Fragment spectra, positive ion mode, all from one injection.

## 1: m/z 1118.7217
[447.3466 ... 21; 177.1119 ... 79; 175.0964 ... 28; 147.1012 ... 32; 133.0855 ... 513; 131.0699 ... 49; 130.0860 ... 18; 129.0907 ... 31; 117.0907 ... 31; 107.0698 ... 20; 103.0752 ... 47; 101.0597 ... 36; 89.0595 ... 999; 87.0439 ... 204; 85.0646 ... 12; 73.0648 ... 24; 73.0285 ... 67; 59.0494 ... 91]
By mass alone: 133.0855 C6H13O3+, 89.0595 C4H9O2+, 87.0439 C4H7O2+, 73.0285 C3H5O2+, 59.0494 C3H7O+. Possible markers: 133.0855 (polyethylene glycol unit), 89.0595 (polyethylene glycol unit). Formula: undetermined. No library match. RT 5.7 min.

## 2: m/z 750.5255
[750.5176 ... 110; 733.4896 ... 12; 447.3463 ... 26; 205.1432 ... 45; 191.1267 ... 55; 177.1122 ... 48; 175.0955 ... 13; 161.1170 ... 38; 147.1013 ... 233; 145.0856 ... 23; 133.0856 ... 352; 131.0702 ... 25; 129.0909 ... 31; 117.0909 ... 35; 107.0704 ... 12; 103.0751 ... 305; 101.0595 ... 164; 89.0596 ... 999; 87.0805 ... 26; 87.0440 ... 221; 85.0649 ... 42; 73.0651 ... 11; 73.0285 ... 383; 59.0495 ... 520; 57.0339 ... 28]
Formula candidates: C39H77NO10P+ (100% of fragment height). The first would be C39H76NO10P as [M+H]+. Assuming C39H77NO10P+: main product ions: 205.1432 C10H21O4+, 191.1267 C9H19O4+, 147.1013 C7H15O3+, 103.0751 C5H11O2+, 101.0595 C5H9O2+, 87.0440 C4H7O2+, 85.0649 C5H9O+, 73.0285 C3H5O2+, 59.0495 C3H7O+. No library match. RT 5.8 min.

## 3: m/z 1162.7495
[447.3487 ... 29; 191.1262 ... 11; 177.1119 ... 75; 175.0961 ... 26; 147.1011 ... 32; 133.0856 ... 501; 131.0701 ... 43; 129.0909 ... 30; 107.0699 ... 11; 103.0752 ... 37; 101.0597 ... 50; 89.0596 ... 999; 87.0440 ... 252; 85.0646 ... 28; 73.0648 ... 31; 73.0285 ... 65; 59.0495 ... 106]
By mass alone: 133.0856 C6H13O3+, 101.0597 C5H9O2+, 89.0596 C4H9O2+, 87.0440 C4H7O2+, 73.0285 C3H5O2+, 59.0495 C3H7O+. Possible markers: 133.0856 (polyethylene glycol unit), 89.0596 (polyethylene glycol unit). Formula: undetermined. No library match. RT 5.7 min.

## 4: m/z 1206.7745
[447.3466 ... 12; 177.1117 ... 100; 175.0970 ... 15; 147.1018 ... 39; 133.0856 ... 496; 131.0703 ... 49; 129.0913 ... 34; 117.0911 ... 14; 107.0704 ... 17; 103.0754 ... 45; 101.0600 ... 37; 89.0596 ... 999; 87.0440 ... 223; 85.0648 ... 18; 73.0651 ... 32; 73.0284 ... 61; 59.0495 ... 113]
By mass alone: 133.0856 C6H13O3+, 89.0596 C4H9O2+, 87.0440 C4H7O2+, 73.0284 C3H5O2+, 59.0495 C3H7O+. Possible markers: 133.0856 (polyethylene glycol unit), 89.0596 (polyethylene glycol unit). Formula: undetermined. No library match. RT 5.7 min.

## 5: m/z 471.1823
[471.1827 ... 999 C20H32NaO11+ (precursor); 453.3323 ... 75; 453.2640 ... 191; 435.3249 ... 51; 385.2314 ... 132; 385.1483 ... 45 C18H25O9+ loss of C2H7NaO2; 367.1365 ... 76 C16H24NaO8+; 345.2392 ... 171; 299.1097 ... 147 C12H20NaO7+; 281.0986 ... 209 C12H18NaO6+; 213.0729 ... 57 C8H14NaO5+; 159.1159 ... 46 C12H15+; 145.1008 ... 48 C11H13+; 137.0956 ... 45 C9H13O+; 133.1011 ... 52 C10H13+; 133.0855 ... 161 C6H13O3+; 131.0850 ... 46 C10H11+; 121.1009 ... 67 C9H13+; 119.0856 ... 58 C9H11+; 109.1009 ... 68 C8H13+; 107.0852 ... 62 C8H11+; 101.0596 ... 53 C5H9O2+; 99.0803 ... 52 C6H11O+; 95.0852 ... 48 C7H11+; 89.0596 ... 398 C4H9O2+; 81.0699 ... 59 C6H9+; 69.0700 ... 46 C5H9+; 59.0494 ... 72 C3H7O+]
Ion formula probably C20H32NaO11+. This spectrum alone may not be enough to confirm it. (p = 0.73). RT 5.7 min.
Ranked candidates for C20H32O11 [M+Na]+: CC(O)CC(=O)OC(C)CC(=O)OC(C)CC(=O)OC(C)CC(=O)OC(C)CC(=O)O, p=0.24 | not listed, p=0.76

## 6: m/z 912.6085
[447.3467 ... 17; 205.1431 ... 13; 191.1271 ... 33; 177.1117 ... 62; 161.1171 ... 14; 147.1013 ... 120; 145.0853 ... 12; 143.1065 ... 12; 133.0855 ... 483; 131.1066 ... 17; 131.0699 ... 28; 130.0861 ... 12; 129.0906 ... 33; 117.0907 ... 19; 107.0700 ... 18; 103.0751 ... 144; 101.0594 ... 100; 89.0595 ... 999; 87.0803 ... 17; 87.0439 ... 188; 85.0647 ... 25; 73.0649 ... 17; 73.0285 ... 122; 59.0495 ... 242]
By mass alone: 147.1013 C7H15O3+, 133.0855 C6H13O3+, 103.0751 C5H11O2+, 101.0594 C5H9O2+, 89.0595 C4H9O2+, 87.0439 C4H7O2+, 73.0285 C3H5O2+, 59.0495 C3H7O+. Possible markers: 133.0855 (polyethylene glycol unit), 89.0595 (polyethylene glycol unit). Formula: undetermined. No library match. RT 5.7 min.

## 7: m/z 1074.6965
[447.3443 ... 19; 191.1272 ... 18; 177.1119 ... 89 C8H17O4+; 175.0959 ... 16; 147.1013 ... 54 C7H15O3+; 133.0856 ... 504 C6H13O3+; 131.0700 ... 41 C6H11O3+; 129.0905 ... 32; 127.0753 ... 13; 117.0907 ... 14; 107.0702 ... 21; 103.0751 ... 53 C5H11O2+; 101.0594 ... 45 C5H9O2+; 89.0596 ... 999 C4H9O2+; 87.0440 ... 197 C4H7O2+; 85.0647 ... 24; 73.0649 ... 23; 73.0285 ... 55 C3H5O2+; 59.0495 ... 98 C3H7O+]
Ion formula probably C49H104NO23+. (p = 0.71). RT 5.6 min.

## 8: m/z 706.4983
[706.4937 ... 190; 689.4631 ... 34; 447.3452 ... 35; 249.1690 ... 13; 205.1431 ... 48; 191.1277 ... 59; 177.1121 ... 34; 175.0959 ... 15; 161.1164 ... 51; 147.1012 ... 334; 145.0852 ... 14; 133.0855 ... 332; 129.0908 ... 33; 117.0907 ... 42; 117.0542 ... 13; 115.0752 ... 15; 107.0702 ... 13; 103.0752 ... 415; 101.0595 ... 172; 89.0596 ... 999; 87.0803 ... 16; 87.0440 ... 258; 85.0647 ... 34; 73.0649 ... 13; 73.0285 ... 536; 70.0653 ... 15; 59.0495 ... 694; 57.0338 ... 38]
By mass alone: 161.1164 C8H17O3+, 147.1012 C7H15O3+, 133.0855 C6H13O3+, 103.0752 C5H11O2+, 101.0595 C5H9O2+, 89.0596 C4H9O2+, 87.0440 C4H7O2+, 73.0285 C3H5O2+, 59.0495 C3H7O+. Possible markers: 133.0855 (polyethylene glycol unit), 89.0596 (polyethylene glycol unit). Formula candidates: C37H73NO9P+ (100% of fragment height). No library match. RT 5.8 min.

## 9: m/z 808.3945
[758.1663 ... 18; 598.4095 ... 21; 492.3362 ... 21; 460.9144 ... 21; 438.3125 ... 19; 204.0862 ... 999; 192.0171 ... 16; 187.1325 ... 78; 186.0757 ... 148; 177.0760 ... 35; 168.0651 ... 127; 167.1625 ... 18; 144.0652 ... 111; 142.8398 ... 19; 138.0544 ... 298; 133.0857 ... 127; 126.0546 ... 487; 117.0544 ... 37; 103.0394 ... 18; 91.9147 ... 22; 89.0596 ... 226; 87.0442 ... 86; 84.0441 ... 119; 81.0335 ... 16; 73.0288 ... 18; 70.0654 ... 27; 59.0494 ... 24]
By mass alone: 168.0651 C8H10NO3+, 144.0652 C6H10NO3+, 138.0544 C7H8NO2+, 133.0857 C6H13O3+, 126.0546 C6H8NO2+, 89.0596 C4H9O2+, 87.0442 C4H7O2+, 84.0441 C4H6NO+. Possible markers: 89.0596 (polyethylene glycol unit). Formula: undetermined. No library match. RT 5.9 min.

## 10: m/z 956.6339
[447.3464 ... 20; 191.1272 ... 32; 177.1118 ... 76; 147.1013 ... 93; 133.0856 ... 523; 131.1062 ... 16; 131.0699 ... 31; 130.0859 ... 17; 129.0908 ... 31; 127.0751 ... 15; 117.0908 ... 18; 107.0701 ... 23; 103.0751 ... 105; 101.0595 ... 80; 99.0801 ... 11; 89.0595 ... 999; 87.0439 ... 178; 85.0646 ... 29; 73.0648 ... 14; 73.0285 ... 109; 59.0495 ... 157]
By mass alone: 147.1013 C7H15O3+, 133.0856 C6H13O3+, 103.0751 C5H11O2+, 101.0595 C5H9O2+, 89.0595 C4H9O2+, 87.0439 C4H7O2+, 73.0285 C3H5O2+, 59.0495 C3H7O+. Possible markers: 133.0856 (polyethylene glycol unit), 89.0595 (polyethylene glycol unit). Formula: undetermined. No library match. RT 5.8 min.

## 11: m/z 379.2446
[379.2454 ... 999 C20H36NaO5+ (precursor); 361.2347 ... 128 C20H34NaO4+ loss of H2O; 361.1986 ... 44; 349.2343 ... 26 C19H34NaO4+ loss of CH2O; 343.1899 ... 20; 309.1694 ... 18; 291.1580 ... 43; 279.1223 ... 11; 261.1113 ... 21; 223.0952 ... 9; 209.0806 ... 18; 195.0646 ... 31; 189.1269 ... 10 C13H17O+; 181.0850 ... 8 C10H13O3+; 169.0494 ... 29 C8H9O4+; 167.0699 ... 142 C9H11O3+; 165.0543 ... 10 C9H9O3+; 155.0701 ... 12 C8H11O3+; 151.0752 ... 8 C9H11O2+; 137.0956 ... 20 C9H13O+; 135.0434 ... 9 C8H7O2+; 133.1005 ... 10 C10H13+; 123.0440 ... 12 C7H7O2+; 121.1013 ... 10 C9H13+; 107.0490 ... 42 C7H7O+; 95.0488 ... 9 C6H7O+; 81.0698 ... 11 C6H9+; 71.0493 ... 21 C4H7O+]
Ion formula probably C20H36NaO5+. (p = 0.80). RT 5.8 min.

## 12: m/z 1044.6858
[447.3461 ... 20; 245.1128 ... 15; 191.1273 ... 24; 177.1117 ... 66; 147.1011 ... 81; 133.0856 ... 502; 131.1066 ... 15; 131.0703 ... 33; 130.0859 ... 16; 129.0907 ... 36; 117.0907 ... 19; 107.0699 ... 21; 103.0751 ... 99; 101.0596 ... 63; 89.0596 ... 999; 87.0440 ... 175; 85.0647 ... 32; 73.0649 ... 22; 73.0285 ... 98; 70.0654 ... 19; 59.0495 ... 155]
By mass alone: 147.1011 C7H15O3+, 133.0856 C6H13O3+, 103.0751 C5H11O2+, 101.0596 C5H9O2+, 89.0596 C4H9O2+, 87.0440 C4H7O2+, 73.0285 C3H5O2+, 59.0495 C3H7O+. Possible markers: 133.0856 (polyethylene glycol unit), 89.0596 (polyethylene glycol unit). Formula: undetermined. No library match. RT 5.8 min.

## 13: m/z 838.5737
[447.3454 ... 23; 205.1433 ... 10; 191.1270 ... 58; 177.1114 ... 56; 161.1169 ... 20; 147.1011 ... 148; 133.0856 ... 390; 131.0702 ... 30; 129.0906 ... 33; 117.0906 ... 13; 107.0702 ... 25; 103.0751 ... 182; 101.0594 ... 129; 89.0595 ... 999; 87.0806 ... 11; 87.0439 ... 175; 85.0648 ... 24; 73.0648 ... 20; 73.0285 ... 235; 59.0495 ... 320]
By mass alone: 147.1011 C7H15O3+, 133.0856 C6H13O3+, 103.0751 C5H11O2+, 101.0594 C5H9O2+, 89.0595 C4H9O2+, 87.0439 C4H7O2+, 73.0285 C3H5O2+, 59.0495 C3H7O+. Possible markers: 133.0856 (polyethylene glycol unit), 89.0595 (polyethylene glycol unit). Formula: undetermined. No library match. RT 5.9 min.

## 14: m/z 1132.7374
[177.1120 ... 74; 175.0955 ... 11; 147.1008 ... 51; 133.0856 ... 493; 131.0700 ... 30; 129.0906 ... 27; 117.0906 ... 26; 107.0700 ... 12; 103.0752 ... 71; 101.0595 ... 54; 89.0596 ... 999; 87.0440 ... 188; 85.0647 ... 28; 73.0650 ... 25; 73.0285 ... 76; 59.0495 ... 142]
By mass alone: 147.1008 C7H15O3+, 133.0856 C6H13O3+, 103.0752 C5H11O2+, 101.0595 C5H9O2+, 89.0596 C4H9O2+, 87.0440 C4H7O2+, 73.0285 C3H5O2+, 59.0495 C3H7O+. Possible markers: 133.0856 (polyethylene glycol unit), 89.0596 (polyethylene glycol unit). Formula: undetermined. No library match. RT 5.9 min.

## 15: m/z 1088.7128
[447.3464 ... 25; 191.1280 ... 20; 177.1116 ... 75 C8H17O4+; 147.1012 ... 74 C7H15O3+; 133.0856 ... 510 C6H13O3+; 131.0700 ... 36; 130.0858 ... 11; 129.0905 ... 43 C7H13O2+; 117.0907 ... 22; 103.0751 ... 67 C5H11O2+; 101.0595 ... 68 C5H9O2+; 89.0596 ... 999 C4H9O2+; 87.0805 ... 10; 87.0440 ... 194 C4H7O2+; 85.0647 ... 37; 73.0649 ... 20; 73.0285 ... 95 C3H5O2+; 59.0494 ... 170 C3H7O+]
Ion formula probably C50H106NO23+. (p = 0.61). RT 5.9 min.

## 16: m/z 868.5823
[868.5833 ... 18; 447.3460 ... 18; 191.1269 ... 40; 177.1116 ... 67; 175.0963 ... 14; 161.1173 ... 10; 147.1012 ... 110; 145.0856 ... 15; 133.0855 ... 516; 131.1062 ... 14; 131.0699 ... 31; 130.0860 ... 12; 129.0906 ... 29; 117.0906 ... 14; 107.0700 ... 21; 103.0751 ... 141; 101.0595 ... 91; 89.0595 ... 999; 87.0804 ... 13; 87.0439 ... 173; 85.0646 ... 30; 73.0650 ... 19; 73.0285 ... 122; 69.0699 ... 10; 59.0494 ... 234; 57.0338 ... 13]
By mass alone: 147.1012 C7H15O3+, 133.0855 C6H13O3+, 103.0751 C5H11O2+, 101.0595 C5H9O2+, 89.0595 C4H9O2+, 87.0439 C4H7O2+, 73.0285 C3H5O2+, 59.0494 C3H7O+. Possible markers: 133.0855 (polyethylene glycol unit), 89.0595 (polyethylene glycol unit). Formula: undetermined. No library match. RT 5.7 min.

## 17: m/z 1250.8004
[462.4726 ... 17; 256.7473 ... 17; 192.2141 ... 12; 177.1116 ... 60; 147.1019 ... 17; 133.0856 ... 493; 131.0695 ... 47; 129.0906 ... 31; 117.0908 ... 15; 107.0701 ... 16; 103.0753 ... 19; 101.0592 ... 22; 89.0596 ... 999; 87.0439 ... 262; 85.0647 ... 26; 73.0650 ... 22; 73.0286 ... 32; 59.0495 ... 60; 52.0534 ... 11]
By mass alone: 133.0856 C6H13O3+, 89.0596 C4H9O2+, 87.0439 C4H7O2+, 59.0495 C3H7O+. Possible markers: 133.0856 (polyethylene glycol unit), 89.0596 (polyethylene glycol unit). Formula: undetermined. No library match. RT 5.8 min.

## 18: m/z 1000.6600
[447.3475 ... 18; 191.1279 ... 36; 177.1119 ... 83 C8H17O4+; 147.1011 ... 101 C7H15O3+; 133.0856 ... 460 C6H13O3+; 131.0700 ... 34; 130.0860 ... 16; 129.0906 ... 40 C7H13O2+; 117.0909 ... 16; 107.0700 ... 17; 103.0752 ... 107 C5H11O2+; 101.0595 ... 85 C5H9O2+; 89.0596 ... 999 C4H9O2+; 87.0804 ... 21; 87.0440 ... 188 C4H7O2+; 85.0647 ... 27; 73.0648 ... 19; 73.0285 ... 113 C3H5O2+; 59.0495 ... 213 C3H7O+; 57.0338 ... 16]
Ion formula probably C46H98NO21+. (p = 0.65). RT 5.8 min.

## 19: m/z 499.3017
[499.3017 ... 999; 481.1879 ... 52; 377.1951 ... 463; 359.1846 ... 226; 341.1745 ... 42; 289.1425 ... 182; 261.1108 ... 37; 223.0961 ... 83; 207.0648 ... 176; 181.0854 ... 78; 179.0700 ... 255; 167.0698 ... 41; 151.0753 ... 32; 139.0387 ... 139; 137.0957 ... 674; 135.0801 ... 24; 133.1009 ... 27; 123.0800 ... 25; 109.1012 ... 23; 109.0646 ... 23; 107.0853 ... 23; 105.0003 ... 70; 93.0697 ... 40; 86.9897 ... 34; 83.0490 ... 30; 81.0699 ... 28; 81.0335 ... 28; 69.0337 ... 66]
By mass alone: 139.0387 C7H7O3+, 137.0957 C9H13O+, 93.0697 C7H9+, 69.0337 C4H5O+. Formula candidates: C28H44NaO6+ (86% of fragment height). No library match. RT 5.6 min.

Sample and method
The study covers: Phaeomoniella chlamydospora, Phaeoacremonium aleophilum, Eutypa lata
Acquired on: Q Exactive
Study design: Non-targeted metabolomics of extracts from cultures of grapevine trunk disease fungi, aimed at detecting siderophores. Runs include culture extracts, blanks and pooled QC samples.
Material: fungal culture extract
Dataset: Fungal Siderophores
